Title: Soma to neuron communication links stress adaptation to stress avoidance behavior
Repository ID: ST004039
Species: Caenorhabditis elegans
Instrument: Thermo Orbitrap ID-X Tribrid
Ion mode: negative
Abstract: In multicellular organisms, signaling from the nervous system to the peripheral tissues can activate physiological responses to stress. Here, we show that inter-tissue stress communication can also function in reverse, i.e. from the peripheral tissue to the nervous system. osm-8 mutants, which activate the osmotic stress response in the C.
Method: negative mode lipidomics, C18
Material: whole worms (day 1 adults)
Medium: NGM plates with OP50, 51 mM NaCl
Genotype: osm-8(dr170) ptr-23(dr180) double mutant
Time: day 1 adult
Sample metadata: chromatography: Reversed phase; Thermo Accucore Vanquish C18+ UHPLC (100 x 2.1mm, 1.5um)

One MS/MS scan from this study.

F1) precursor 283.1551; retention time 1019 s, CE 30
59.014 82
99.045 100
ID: Likely formula C15H24O5 ([M-H]-, ion C15H23O5-). Estimated probability 0.81. The spectrum may be mixed.
Peak formulas, by exact mass: 59.014 = C2H3O2-; 99.045 = C5H7O2-
